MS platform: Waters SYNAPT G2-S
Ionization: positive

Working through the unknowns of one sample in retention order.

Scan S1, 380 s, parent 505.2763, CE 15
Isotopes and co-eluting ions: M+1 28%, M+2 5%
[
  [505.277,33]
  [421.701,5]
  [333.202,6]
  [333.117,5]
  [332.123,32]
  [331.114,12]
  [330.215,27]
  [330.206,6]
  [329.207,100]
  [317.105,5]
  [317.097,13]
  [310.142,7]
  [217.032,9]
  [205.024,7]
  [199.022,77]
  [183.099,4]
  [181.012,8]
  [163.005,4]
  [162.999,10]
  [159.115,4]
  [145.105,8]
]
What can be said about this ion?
Ranked ion formulas (unconfirmed): C24H45N2O5S2+ (91% of fragment height). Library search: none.

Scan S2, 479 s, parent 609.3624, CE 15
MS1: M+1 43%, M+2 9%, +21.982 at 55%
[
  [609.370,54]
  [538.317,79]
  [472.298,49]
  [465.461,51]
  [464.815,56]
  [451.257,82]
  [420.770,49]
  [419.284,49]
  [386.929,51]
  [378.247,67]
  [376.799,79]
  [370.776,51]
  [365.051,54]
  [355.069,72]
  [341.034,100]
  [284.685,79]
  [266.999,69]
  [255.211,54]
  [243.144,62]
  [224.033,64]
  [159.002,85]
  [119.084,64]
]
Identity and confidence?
Best ion formula, uncertain: C33H53O10+. This scan alone may not settle the call. Some main peaks are unassigned, so the spectrum may be mixed.

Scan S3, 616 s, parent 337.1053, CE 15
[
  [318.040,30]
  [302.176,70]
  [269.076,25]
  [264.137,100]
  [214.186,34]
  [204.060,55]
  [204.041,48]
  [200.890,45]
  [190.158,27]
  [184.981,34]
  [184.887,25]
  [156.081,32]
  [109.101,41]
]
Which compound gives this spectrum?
Fragments with one fitting formula: 156.081 C11H10N+, 109.101 C8H13+. No confident formula. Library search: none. The spectrum may be mixed.
